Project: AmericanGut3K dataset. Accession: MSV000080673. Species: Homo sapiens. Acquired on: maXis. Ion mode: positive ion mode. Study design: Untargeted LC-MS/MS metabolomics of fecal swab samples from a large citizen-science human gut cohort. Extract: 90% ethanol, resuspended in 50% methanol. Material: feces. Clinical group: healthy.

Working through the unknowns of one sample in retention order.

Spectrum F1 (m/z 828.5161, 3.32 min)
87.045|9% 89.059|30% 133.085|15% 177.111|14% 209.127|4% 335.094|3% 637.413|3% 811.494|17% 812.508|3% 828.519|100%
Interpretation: Likely OCCOCCOCCOCCOCCOCCOCCOCCOCCOCCOCCOCCOCCOCCOCCOCCOCCOCCO (C36H74O19, [M+NH4]+). Class: Organooxygen compounds.
Annotated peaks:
87.045 C4H7O2+
89.059 C4H9O2+ (piece *CCOCCO)
133.085 C6H13O3+ (piece *CCOCCOCCO)
828.519 C36H78NO19+ (precursor)
Chance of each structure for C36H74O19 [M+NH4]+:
OCCOCCOCCOCCOCCOCCOCCOCCOCCOCCOCCOCCOCCOCCOCCOCCOCCOCCO, p=0.71
something else, p=0.29

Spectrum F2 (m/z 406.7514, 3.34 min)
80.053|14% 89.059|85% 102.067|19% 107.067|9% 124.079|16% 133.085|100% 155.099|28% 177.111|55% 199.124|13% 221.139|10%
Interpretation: By mass alone: 89.059 C4H9O2+. Often a marker: 89.059 (polyethylene glycol unit); isomers are possible.

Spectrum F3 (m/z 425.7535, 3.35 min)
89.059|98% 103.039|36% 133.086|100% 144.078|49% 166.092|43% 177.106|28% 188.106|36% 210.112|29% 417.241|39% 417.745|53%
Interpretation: By mass alone: 133.086 C6H13O3+, 103.039 C4H7O3+, 89.059 C4H9O2+. Often a marker: 133.086 (polyethylene glycol unit), 89.059 (polyethylene glycol unit); isomers are possible.

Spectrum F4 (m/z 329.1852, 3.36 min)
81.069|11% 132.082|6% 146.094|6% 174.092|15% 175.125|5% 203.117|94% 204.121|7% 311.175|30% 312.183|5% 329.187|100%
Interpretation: [M+H]+ of C19H24N2O3; best candidate, uncertain: O=C(C1CCC(O)CC1)N1CC(=O)N2CCc3ccccc3C2C1. Class: Tetrahydroisoquinolines.
Annotated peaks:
81.069 C6H9+
174.092 C11H12NO+
203.117 C12H15N2O+
311.175 C19H23N2O2+ loss of H2O
329.187 C19H25N2O3+ (precursor)
Chance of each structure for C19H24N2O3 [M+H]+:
O=C(C1CCC(O)CC1)N1CC(=O)N2CCc3ccccc3C2C1, p=0.65
something else, p=0.35

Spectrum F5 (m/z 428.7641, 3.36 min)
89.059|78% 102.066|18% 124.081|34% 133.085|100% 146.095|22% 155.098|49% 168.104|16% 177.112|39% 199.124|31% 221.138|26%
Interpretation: By mass alone: 102.066 C3H8N3O+, 89.059 C4H9O2+. Often a marker: 89.059 (polyethylene glycol unit); isomers are possible.

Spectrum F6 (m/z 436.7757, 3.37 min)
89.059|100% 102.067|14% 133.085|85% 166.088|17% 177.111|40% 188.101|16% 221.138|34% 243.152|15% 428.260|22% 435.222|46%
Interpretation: By mass alone: 89.059 C4H9O2+. Often a marker: 89.059 (polyethylene glycol unit); isomers are possible.

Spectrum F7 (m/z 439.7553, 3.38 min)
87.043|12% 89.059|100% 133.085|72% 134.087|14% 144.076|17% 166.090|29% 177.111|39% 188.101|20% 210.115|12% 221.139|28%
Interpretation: By mass alone: 144.076 C5H10N3O2+, 89.059 C4H9O2+, 87.043 C4H7O2+. Often a marker: 89.059 (polyethylene glycol unit); isomers are possible.

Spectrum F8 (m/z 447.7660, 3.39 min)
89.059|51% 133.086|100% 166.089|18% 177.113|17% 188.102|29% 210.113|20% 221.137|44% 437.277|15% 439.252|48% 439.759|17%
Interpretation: By mass alone: 89.059 C4H9O2+. Often a marker: 89.059 (polyethylene glycol unit); isomers are possible.
